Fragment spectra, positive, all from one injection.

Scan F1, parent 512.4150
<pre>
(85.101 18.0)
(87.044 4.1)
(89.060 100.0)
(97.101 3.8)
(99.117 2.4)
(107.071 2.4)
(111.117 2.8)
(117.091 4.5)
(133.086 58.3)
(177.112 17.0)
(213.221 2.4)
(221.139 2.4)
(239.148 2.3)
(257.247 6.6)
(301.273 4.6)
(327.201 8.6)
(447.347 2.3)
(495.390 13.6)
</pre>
Likely Dodecylheptaglycol, CCCCCCCCCCCCOCCOCCOCCOCCOCCOCCOCCO or a close isomer (C26H54O8, [M+NH4]+). Class: Organooxygen compounds. Retention time: 5.8 min.
Peaks:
495.390 C26H55O8+
327.201 C14H31O8+
257.247 C16H33O2+
177.112 C8H17O4+
133.086 C6H13O3+
117.091 C6H13O2+
89.060 C4H9O2+
87.044 C4H7O2+
85.101 C6H13+
Candidates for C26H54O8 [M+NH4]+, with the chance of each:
Dodecylheptaglycol, CCCCCCCCCCCCOCCOCCOCCOCCOCCOCCOCCO (0.70)
something else (0.30)

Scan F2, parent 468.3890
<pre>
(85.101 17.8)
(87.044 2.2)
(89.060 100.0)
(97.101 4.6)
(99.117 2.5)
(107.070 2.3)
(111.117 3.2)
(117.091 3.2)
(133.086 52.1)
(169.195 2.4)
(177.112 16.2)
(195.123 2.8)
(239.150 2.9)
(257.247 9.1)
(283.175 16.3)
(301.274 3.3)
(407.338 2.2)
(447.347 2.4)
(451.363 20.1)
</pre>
C24H54NO7+; most likely C24H50O7 as [M+NH4]+. No structure assigned. Class: Organooxygen compounds. Retention time: 5.8 min.
Peaks:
451.363 C24H51O7+
283.175 C12H27O7+
257.247 C16H33O2+
97.101 C7H13+
85.101 C6H13+
Candidates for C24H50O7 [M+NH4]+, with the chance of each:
Hexaethylene glycol monododecyl ether, CCCCCCCCCCCCOCCOCCOCCOCCOCCOCCO (0.38)
CCCCCCCCCCC(C)OCCOCCOCCOCCOCCOCCO (in silico) (0.05)
something else (0.57)

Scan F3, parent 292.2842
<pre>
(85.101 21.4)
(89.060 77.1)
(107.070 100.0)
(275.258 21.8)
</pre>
[M+NH4]+ of C16H34O3; a weak lead is 2-(2-dodecoxyethoxy)ethanol, CCCCCCCCCCCCOCCOCCO or something close to it. Class: Organooxygen compounds. Retention time: 5.8 min.
Peaks:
275.258 C16H35O3+
107.070 C4H11O3+
85.101 C6H13+
Candidates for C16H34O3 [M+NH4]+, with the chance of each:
2-(2-dodecoxyethoxy)ethanol, CCCCCCCCCCCCOCCOCCO (0.54)
2-[2-(10-methylundecoxy)ethoxy]ethanol, CC(C)CCCCCCCCCOCCOCCO (0.04)
2-[2-(9-methylundecoxy)ethoxy]ethanol, CCC(C)CCCCCCCCOCCOCCO (0.03)
something else (0.39)

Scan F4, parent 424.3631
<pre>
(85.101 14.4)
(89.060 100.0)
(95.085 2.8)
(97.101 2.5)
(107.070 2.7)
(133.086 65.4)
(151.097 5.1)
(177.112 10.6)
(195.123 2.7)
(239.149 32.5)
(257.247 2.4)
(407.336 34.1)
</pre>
Likely Laureth-5, CCCCCCCCCCCCOCCOCCOCCOCCOCCO or a close isomer (C22H46O6, [M+NH4]+). Class: Organooxygen compounds. Retention time: 5.8 min.
Peaks:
407.336 C22H47O6+
239.149 C10H23O6+
151.097 C6H15O4+
85.101 C6H13+
Candidates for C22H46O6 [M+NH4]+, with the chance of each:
Laureth-5, CCCCCCCCCCCCOCCOCCOCCOCCOCCO (0.82)
something else (0.18)

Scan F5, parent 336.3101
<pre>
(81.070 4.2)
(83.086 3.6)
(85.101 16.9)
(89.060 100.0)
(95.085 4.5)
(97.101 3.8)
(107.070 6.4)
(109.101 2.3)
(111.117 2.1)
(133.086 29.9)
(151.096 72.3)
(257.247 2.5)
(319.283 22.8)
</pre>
Likely Triethylene Glycol Monododecyl Ether, CCCCCCCCCCCCOCCOCCOCCO or a close isomer (C18H38O4, [M+NH4]+). Class: Organooxygen compounds. Retention time: 5.8 min.
Peaks:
319.283 C18H39O4+
151.096 C6H15O4+
107.070 C4H11O3+
95.085 C7H11+
85.101 C6H13+
81.070 C6H9+
Candidates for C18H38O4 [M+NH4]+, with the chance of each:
Triethylene Glycol Monododecyl Ether, CCCCCCCCCCCCOCCOCCOCCO (0.72)
2-[2-[2-(10-methylundecoxy)ethoxy]ethoxy]ethanol, CC(C)CCCCCCCCCOCCOCCOCCO (0.06)
2-[2-[2-(3-methylundecoxy)ethoxy]ethoxy]ethanol, CCCCCCCCC(C)CCOCCOCCOCCO (0.05)
2-[2-[2-(9-methylundecoxy)ethoxy]ethoxy]ethanol, CCC(C)CCCCCCCCOCCOCCOCCO (0.04)
2-[2-[2-(5-methylundecoxy)ethoxy]ethoxy]ethanol, CCCCCCC(C)CCCCOCCOCCOCCO (0.03)
something else (0.10)

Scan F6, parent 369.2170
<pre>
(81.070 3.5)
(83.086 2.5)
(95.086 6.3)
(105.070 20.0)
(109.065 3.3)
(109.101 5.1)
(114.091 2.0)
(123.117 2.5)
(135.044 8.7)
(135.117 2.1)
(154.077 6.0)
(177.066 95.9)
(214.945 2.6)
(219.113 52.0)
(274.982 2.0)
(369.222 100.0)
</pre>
Formula candidates: C22H29N2O3+ 0.61. Top candidate: [M+H]+ of C22H28N2O3. Under C22H29N2O3+: main product ions: 219.113 C12H15N2O2+, 177.066 C9H9N2O2+, 135.044 C8H7O2+, 109.101 C8H13+, 105.070 C8H9+, 95.086 C7H11+. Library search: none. Retention time: 5.9 min.

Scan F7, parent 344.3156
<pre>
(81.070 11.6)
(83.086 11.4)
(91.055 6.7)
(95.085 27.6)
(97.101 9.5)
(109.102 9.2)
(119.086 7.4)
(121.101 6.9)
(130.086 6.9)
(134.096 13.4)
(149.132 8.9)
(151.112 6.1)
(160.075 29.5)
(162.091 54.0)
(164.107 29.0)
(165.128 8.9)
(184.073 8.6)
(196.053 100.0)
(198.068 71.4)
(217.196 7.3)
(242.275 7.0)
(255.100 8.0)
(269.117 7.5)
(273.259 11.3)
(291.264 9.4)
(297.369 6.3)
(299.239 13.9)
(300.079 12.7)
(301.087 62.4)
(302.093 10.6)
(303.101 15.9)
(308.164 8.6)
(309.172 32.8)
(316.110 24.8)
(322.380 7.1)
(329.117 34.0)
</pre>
The ion is C20H42NO3+. This scan alone may not settle the call. Retention time: 5.9 min.

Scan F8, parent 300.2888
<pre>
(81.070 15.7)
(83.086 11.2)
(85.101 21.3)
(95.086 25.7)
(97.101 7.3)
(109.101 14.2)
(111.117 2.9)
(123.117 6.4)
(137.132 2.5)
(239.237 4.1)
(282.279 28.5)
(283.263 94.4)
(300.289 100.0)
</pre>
Likely Palmitoylethanolamide, CCCCCCCCCCCCCCCC(=O)NCCO or a close isomer (C18H37NO2, [M+H]+). Class: Organonitrogen compounds. Retention time: 5.9 min.
Peaks:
300.289 C18H38NO2+ (precursor)
283.263 C18H35O2+
282.279 C18H36NO+
239.237 C16H31O+
123.117 C9H15+
109.101 C8H13+
97.101 C7H13+
95.086 C7H11+
85.101 C6H13+
83.086 C6H11+
81.070 C6H9+
Candidates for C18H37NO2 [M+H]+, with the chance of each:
Palmitoylethanolamide, CCCCCCCCCCCCCCCC(=O)NCCO (0.76)
2-aminoethyl hexadecanoate, CCCCCCCCCCCCCCCC(=O)OCCN (0.04)
something else (0.20)

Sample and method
Organism: Homo sapiens
MS platform: Q Exactive
Preparation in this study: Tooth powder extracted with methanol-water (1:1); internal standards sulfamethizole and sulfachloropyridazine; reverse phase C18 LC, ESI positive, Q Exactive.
Extract: methanol-water (1:1)
Method: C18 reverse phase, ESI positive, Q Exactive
Clinical group: no disease reported
Material: tooth powder
Dataset: phase2 1000 teeth
